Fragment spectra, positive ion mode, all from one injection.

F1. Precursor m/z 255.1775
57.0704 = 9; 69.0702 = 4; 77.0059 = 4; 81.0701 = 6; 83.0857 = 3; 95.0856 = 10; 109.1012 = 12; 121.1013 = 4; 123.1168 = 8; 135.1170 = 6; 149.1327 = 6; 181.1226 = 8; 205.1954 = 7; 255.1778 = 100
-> Best ion formula, uncertain: C15H27OS+. (p = 0.76). Observed at 4.0 min.
Peaks: 255.1778: C15H27OS+ precursor; 205.1954: C15H25+ (H2OS lost); 149.1327: C11H17+; 135.1170: C10H15+; 123.1168: C9H15+; 121.1013: C9H13+; 109.1012: C8H13+; 95.0856: C7H11+; 83.0857: C6H11+; 81.0701: C6H9+; 77.0059: C2H5OS+; 69.0702: C5H9+; 57.0704: C4H9+

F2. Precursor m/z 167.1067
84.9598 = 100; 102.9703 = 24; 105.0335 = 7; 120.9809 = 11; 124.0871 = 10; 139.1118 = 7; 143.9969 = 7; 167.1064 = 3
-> Best ion formula, uncertain: C10H15O2+. Much of the strong signal is not assigned to this ion. Observed at 4.0 min.

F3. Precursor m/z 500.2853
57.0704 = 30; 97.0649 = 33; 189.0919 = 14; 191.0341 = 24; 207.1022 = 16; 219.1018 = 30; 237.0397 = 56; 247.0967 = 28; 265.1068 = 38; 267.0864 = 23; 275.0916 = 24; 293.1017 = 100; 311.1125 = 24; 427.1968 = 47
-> Best ion formula, uncertain: C25H42NO9+. This ion alone may not settle the call. (p = 0.63). Observed at 4.0 min.
Peaks: 427.1968: C21H31O9+ (C4H11N lost); 311.1125: C15H19O7+; 275.0916: C15H15O5+; 267.0864: C13H15O6+; 265.1068: C14H17O5+; 247.0967: C14H15O4+; 237.0397: C11H9O6+; 219.1018: C13H15O3+; 207.1022: C12H15O3+; 191.0341: C10H7O4+; 189.0919: C12H13O2+; 97.0649: C6H9O+; 57.0704: C4H9+

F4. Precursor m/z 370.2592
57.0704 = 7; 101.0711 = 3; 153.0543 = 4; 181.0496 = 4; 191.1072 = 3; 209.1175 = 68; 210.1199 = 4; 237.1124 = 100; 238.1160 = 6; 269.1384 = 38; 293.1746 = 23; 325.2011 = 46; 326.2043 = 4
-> Best ion formula, uncertain: C20H36NO5+. (p = 0.60). Observed at 4.2 min.
Peaks: 325.2011: C18H29O5+ (C2H7N lost); 293.1746: C17H25O4+ (C3H11NO lost); 269.1384: C14H21O5+; 209.1175: C12H17O3+; 57.0704: C4H9+

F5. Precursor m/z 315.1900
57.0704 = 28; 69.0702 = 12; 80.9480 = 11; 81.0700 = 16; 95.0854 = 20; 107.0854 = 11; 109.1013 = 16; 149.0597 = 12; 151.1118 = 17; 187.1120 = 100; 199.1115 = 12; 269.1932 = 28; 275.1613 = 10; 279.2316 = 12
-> Fragments with one fitting formula: 109.1013 C8H13+, 107.0854 C8H11+, 95.0854 C7H11+, 81.0700 C6H9+, 69.0702 C5H9+, 57.0704 C4H9+. Observed at 4.2 min.

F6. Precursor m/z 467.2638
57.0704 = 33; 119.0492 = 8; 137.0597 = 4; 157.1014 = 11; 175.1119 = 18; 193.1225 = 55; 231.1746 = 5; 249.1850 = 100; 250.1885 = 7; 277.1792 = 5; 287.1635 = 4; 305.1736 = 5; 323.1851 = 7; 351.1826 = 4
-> Best ion formula, uncertain: C25H39O8+. (p = 0.56). Observed at 4.0 min.
Peaks: 323.1851: C18H27O5+; 305.1736: C18H25O4+; 277.1792: C17H25O3+; 249.1850: C16H25O2+; 231.1746: C16H23O+; 193.1225: C12H17O2+; 175.1119: C12H15O+; 157.1014: C12H13+; 137.0597: C8H9O2+; 119.0492: C8H7O+; 57.0704: C4H9+

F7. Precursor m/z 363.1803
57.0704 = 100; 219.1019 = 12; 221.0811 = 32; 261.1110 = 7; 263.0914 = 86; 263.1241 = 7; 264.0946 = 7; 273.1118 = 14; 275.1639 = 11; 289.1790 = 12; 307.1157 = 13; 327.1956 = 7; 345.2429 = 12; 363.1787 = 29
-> Likely formula C20H26O6 ([M+H]+, ion C20H27O6+). (p = 0.85). Observed at 3.9 min.
Peaks: 363.1787: C20H27O6+ precursor; 289.1790: C18H25O3+ (C2H2O3 lost); 275.1639: C17H23O3+ (C3H4O3 lost); 273.1118: C16H17O4+ (C4H10O2 lost); 263.0914: C14H15O5+; 221.0811: C12H13O4+; 219.1019: C13H15O3+; 57.0704: C4H9+

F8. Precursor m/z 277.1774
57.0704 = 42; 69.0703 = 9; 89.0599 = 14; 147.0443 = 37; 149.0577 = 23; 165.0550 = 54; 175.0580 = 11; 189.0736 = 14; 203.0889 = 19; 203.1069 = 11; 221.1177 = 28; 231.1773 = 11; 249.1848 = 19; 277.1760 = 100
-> Ion formula C15H26NaO3+; adduct and structure open. This ion alone may not settle the call. Observed at 4.1 min.

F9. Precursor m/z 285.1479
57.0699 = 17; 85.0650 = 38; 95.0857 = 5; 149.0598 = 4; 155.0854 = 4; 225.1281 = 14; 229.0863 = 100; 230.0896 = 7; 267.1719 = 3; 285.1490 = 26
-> Best ion formula, uncertain: C18H21O3+. (p = 0.72). Observed at 4.1 min.
Peaks: 285.1490: C18H21O3+ precursor; 229.0863: C14H13O3+ (C4H8 lost); 225.1281: C16H17O+ (C2H4O2 lost); 149.0598: C9H9O2+; 95.0857: C7H11+; 85.0650: C5H9O+; 57.0699: C4H9+

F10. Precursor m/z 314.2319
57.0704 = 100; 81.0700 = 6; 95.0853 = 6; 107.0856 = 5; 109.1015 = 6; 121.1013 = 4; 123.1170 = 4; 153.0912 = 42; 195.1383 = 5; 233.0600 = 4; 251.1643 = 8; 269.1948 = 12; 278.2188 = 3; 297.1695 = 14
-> Likely formula C17H28O4 ([M+NH4]+, ion C17H32NO4+). (p = 0.83). Observed at 4.0 min.
Peaks: 251.1643: C15H23O3+ (C2H9NO lost); 195.1383: C12H19O2+; 153.0912: C9H13O2+; 109.1015: C8H13+; 107.0856: C8H11+; 95.0853: C7H11+; 81.0700: C6H9+; 57.0704: C4H9+

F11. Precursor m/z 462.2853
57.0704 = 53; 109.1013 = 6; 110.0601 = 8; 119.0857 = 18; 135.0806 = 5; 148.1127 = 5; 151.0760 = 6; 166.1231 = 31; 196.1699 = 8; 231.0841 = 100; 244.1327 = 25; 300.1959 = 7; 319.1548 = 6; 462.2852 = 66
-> Ion formula C26H40NO6+; adduct and structure open. This scan alone may not settle the call. (p = 0.95). Observed at 4.1 min.
Peaks: 462.2852: C26H40NO6+ precursor; 319.1548: C18H23O5+; 300.1959: C19H26NO2+; 244.1327: C15H18NO2+; 196.1699: C12H22NO+; 166.1231: C10H16NO+; 151.0760: C9H11O2+; 148.1127: C10H14N+; 135.0806: C9H11O+; 119.0857: C9H11+; 110.0601: C6H8NO+; 109.1013: C8H13+; 57.0704: C4H9+

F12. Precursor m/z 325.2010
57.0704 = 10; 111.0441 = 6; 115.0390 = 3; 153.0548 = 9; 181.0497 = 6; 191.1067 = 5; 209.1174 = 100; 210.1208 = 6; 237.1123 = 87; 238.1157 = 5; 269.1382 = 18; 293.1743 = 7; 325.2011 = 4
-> Likely formula C18H28O5 ([M+H]+, ion C18H29O5+). (p = 0.84). Observed at 4.2 min.
Peaks: 325.2011: C18H29O5+ precursor; 293.1743: C17H25O4+ (CH4O lost); 269.1382: C14H21O5+ (C4H8 lost); 237.1123: C13H17O4+ (C5H12O lost); 209.1174: C12H17O3+; 191.1067: C12H15O2+; 181.0497: C9H9O4+; 153.0548: C8H9O3+; 111.0441: C6H7O2+; 57.0704: C4H9+

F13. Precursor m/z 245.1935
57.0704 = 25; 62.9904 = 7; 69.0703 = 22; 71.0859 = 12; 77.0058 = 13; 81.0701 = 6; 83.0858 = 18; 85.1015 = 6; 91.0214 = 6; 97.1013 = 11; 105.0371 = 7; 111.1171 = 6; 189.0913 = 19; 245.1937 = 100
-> Likely formula C14H28OS ([M+H]+, ion C14H29OS+). (p = 0.78). Observed at 4.1 min.
Peaks: 245.1937: C14H29OS+ precursor; 111.1171: C8H15+; 105.0371: C4H9OS+; 97.1013: C7H13+; 91.0214: C3H7OS+; 85.1015: C6H13+; 83.0858: C6H11+; 81.0701: C6H9+; 77.0058: C2H5OS+; 71.0859: C5H11+; 69.0703: C5H9+; 62.9904: CH3OS+; 57.0704: C4H9+

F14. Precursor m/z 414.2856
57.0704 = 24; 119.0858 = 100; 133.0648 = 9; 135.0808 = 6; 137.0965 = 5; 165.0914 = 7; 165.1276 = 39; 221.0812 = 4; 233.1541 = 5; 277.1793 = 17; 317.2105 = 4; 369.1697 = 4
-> Likely formula C22H36O6 ([M+NH4]+, ion C22H40NO6+). (p = 0.84). Observed at 4.2 min.
Peaks: 317.2105: C20H29O3+ (C2H11NO3 lost); 165.1276: C11H17O+; 165.0914: C10H13O2+; 137.0965: C9H13O+; 135.0808: C9H11O+; 133.0648: C9H9O+; 119.0858: C9H11+; 57.0704: C4H9+

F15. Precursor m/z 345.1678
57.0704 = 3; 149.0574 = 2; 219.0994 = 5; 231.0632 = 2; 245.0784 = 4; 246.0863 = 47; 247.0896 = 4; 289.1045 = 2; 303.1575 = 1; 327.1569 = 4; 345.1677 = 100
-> Likely formula C18H26O5 ([M+Na]+, ion C18H26NaO5+). This scan alone may not settle the call. (p = 0.85). Observed at 4.0 min.
Peaks: 345.1677: C18H26NaO5+ precursor; 327.1569: C18H24NaO4+ (H2O lost); 289.1045: C14H18NaO5+ (C4H8 lost); 246.0863: C12H15NaO4+•; 245.0784: C12H14NaO4+; 219.0994: C11H16NaO3+; 149.0574: C7H10NaO2+; 57.0704: C4H9+

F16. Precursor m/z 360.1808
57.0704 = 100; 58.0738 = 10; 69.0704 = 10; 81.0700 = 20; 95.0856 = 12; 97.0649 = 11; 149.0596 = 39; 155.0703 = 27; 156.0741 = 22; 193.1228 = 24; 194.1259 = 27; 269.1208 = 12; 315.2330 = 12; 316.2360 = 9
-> Best ion formula, uncertain: C20H26NO5+. This scan alone may not settle the call. (p = 0.78). Observed at 4.1 min.
Peaks: 269.1208: C20H15N+•; 193.1228: C12H17O2+; 155.0703: C8H11O3+; 149.0596: C9H9O2+; 97.0649: C6H9O+; 95.0856: C7H11+; 81.0700: C6H9+; 69.0704: C5H9+; 57.0704: C4H9+

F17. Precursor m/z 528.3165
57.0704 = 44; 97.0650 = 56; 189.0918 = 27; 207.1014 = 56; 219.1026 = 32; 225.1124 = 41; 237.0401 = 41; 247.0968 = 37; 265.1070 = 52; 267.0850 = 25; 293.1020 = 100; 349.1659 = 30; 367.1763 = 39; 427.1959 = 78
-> Likely formula C27H42O9 ([M+NH4]+, ion C27H46NO9+). (p = 0.82). Observed at 4.0 min.
Peaks: 427.1959: C21H31O9+; 367.1763: C19H27O7+; 265.1070: C14H17O5+; 247.0968: C14H15O4+; 237.0401: C11H9O6+; 225.1124: C12H17O4+; 219.1026: C13H15O3+; 207.1014: C12H15O3+; 189.0918: C12H13O2+; 97.0650: C6H9O+; 57.0704: C4H9+

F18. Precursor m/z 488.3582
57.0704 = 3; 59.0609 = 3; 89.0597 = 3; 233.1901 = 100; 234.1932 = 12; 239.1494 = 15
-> Best ion formula, uncertain: C26H50NO7+. (p = 0.63). Observed at 4.1 min.
Chance of each structure for C26H46O7 [M+NH4]+: CC(C)(C)CC(C)(C)c1ccc(OCCOCCOCCOCCOCCOCCO)cc1 (0.16); none of these (0.84)
Peaks: 239.1494: C10H23O6+; 233.1901: C16H25O+

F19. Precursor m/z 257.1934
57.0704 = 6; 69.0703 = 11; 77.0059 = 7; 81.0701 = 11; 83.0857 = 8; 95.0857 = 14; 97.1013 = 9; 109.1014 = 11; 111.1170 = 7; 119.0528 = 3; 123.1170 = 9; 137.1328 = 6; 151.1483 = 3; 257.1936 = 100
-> Ranked ion formulas (unconfirmed): C15H29OS+ 0.89. Assuming C15H29OS+: peaks explained: 151.1483 C11H19+, 137.1328 C10H17+, 123.1170 C9H15+, 119.0528 C5H11OS+, 111.1170 C8H15+, 109.1014 C8H13+, 97.1013 C7H13+, 95.0857 C7H11+, 83.0857 C6H11+, 81.0701 C6H9+, 77.0059 C2H5OS+, 69.0703 C5H9+, 57.0704 C4H9+. Observed at 4.2 min.

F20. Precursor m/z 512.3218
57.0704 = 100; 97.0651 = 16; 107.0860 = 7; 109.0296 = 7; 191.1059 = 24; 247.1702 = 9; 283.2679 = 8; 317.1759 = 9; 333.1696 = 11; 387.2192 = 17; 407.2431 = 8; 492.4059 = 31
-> Likely formula C27H42O8 ([M+NH4]+, ion C27H46NO8+). This scan alone may not settle the call. (p = 0.72). Observed at 4.0 min.
Peaks: 407.2431: C23H35O6+; 247.1702: C16H23O2+; 191.1059: C12H15O2+; 107.0860: C8H11+; 97.0651: C6H9O+; 57.0704: C4H9+

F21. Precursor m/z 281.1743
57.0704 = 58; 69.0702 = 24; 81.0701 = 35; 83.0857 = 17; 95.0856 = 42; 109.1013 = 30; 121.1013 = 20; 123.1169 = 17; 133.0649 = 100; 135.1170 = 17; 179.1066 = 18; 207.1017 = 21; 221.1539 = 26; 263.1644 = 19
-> Likely formula C14H26O4 ([M+Na]+, ion C14H26NaO4+). (p = 0.71). Observed at 4.1 min.
Chance of each structure for C14H26O4 [M+Na]+: Tetradecanedioic acid, O=C(O)CCCCCCCCCCCCC(=O)O (0.12); none of these (0.88)
Peaks: 221.1539: C14H21O2+ (H5NaO2 lost); 179.1066: C11H15O2+; 135.1170: C10H15+; 133.0649: C9H9O+; 123.1169: C9H15+; 121.1013: C9H13+; 109.1013: C8H13+; 95.0856: C7H11+; 83.0857: C6H11+; 81.0701: C6H9+; 69.0702: C5H9+; 57.0704: C4H9+

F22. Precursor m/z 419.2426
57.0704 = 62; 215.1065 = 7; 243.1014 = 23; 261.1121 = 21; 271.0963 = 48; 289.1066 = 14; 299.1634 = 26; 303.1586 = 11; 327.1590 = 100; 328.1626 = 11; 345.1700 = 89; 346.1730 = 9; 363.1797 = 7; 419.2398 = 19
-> Likely formula C24H34O6 ([M+H]+, ion C24H35O6+). (p = 0.85). Observed at 4.2 min.
Peaks: 419.2398: C24H35O6+ precursor; 363.1797: C20H27O6+ (C4H8 lost); 345.1700: C20H25O5+ (C4H10O lost); 303.1586: C18H23O4+; 299.1634: C19H23O3+; 289.1066: C16H17O5+; 261.1121: C15H17O4+; 243.1014: C15H15O3+; 215.1065: C14H15O2+; 57.0704: C4H9+

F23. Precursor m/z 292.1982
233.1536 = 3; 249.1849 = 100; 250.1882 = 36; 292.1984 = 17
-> Best ion formula, uncertain: C18H27O3+. The selected precursor is its M+1 isotope peak. (p = 0.79). Observed at 4.2 min.

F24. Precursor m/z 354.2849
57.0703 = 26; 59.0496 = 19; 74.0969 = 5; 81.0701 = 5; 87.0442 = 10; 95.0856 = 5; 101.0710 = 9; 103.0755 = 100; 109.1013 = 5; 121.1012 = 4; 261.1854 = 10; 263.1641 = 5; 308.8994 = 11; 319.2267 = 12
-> Likely formula C17H36O6 ([M+NH4]+, ion C17H40NO6+). Class: Organooxygen compounds. (p = 0.89). Observed at 4.0 min.
Chance of each structure for C17H36O6 [M+NH4]+: CCCCOCCOCCOCOCCOCCOCCCC (0.42); none of these (0.58)
Peaks: 121.1012: C9H13+; 109.1013: C8H13+; 103.0755: C5H11O2+; 95.0856: C7H11+; 87.0442: C4H7O2+; 81.0701: C6H9+; 59.0496: C3H7O+; 57.0703: C4H9+

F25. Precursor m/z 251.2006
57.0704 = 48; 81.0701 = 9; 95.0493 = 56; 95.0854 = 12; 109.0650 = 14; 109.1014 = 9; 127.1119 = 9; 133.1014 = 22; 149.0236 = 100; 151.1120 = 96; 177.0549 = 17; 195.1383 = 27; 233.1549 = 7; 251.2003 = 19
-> Likely formula C16H26O2 ([M+H]+, ion C16H27O2+). (p = 0.87). Observed at 4.2 min.
Peaks: 251.2003: C16H27O2+ precursor; 195.1383: C12H19O2+ (C4H8 lost); 151.1120: C10H15O+; 133.1014: C10H13+; 127.1119: C8H15O+; 109.1014: C8H13+; 109.0650: C7H9O+; 95.0854: C7H11+; 95.0493: C6H7O+; 81.0701: C6H9+; 57.0704: C4H9+

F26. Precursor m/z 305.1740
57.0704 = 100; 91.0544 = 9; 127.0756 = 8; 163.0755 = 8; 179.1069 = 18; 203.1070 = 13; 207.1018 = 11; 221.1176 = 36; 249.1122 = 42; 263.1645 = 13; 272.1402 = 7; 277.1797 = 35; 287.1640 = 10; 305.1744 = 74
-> Best ion formula, uncertain: C16H26NaO4+. This ion alone may not settle the call. (p = 0.88). Observed at 4.0 min.
Peaks: 305.1744: C16H26NaO4+ precursor; 263.1645: C16H23O3+ (H3NaO lost); 221.1176: C13H17O3+ (C3H9NaO lost); 207.1018: C12H15O3+ (C4H11NaO lost); 203.1070: C13H15O2+; 179.1069: C11H15O2+; 163.0755: C10H11O2+; 127.0756: C7H11O2+; 91.0544: C7H7+; 57.0704: C4H9+

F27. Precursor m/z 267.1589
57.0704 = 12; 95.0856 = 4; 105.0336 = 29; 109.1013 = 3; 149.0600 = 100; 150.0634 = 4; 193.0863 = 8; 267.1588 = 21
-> Tentatively 2-(2-butoxyethoxy)ethyl benzoate, CCCCOCCOCCOC(=O)c1ccccc1 (C15H22O4, [M+H]+). (p = 0.67). Observed at 4.1 min.
Chance of each structure for C15H22O4 [M+H]+: 2-(2-butoxyethoxy)ethyl benzoate, CCCCOCCOCCOC(=O)c1ccccc1 (0.67); none of these (0.33)
Peaks: 267.1588: C15H23O4+ precursor; 193.0863: C11H13O3+ (C4H10O lost); 149.0600: C9H9O2+; 105.0336: C7H5O+; 57.0704: C4H9+

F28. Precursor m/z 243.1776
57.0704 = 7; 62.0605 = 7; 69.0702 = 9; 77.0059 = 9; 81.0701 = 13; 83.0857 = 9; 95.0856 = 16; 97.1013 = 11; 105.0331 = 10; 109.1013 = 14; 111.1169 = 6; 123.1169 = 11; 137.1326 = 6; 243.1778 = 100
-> Likely formula C14H26OS ([M+H]+, ion C14H27OS+). This scan alone may not settle the call. (p = 0.71). Observed at 3.9 min.
Peaks: 243.1778: C14H27OS+ precursor; 137.1326: C10H17+; 123.1169: C9H15+; 111.1169: C8H15+; 109.1013: C8H13+; 97.1013: C7H13+; 95.0856: C7H11+; 83.0857: C6H11+; 81.0701: C6H9+; 77.0059: C2H5OS+; 69.0702: C5H9+; 57.0704: C4H9+

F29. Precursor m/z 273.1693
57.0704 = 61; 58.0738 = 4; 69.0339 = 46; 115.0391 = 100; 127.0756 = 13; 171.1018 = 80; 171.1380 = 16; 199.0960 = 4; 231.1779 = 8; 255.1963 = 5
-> Tentatively dibutyl oxolane-2,5-dicarboxylate, CCCCOC(=O)C1CCC(C(=O)OCCCC)O1 (C14H24O5, [M+H]+). (p = 0.52). Observed at 4.1 min.
Chance of each structure for C14H24O5 [M+H]+: dibutyl oxolane-2,5-dicarboxylate, CCCCOC(=O)C1CCC(C(=O)OCCCC)O1 (0.52); bis(2-methylpropyl) oxolane-2,5-dicarboxylate, CC(C)COC(=O)C1CCC(C(=O)OCC(C)C)O1 (0.06); none of these (0.42)
Peaks: 171.1380: C10H19O2+; 171.1018: C9H15O3+; 127.0756: C7H11O2+; 115.0391: C5H7O3+; 69.0339: C4H5O+; 57.0704: C4H9+

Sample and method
Source given for the study: environmental samples
Acquired on: Q Exactive
Preparation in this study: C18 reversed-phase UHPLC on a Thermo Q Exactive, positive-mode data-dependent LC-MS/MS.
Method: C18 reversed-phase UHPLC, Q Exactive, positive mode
Data set: EMP 500 Metabolomics
Repository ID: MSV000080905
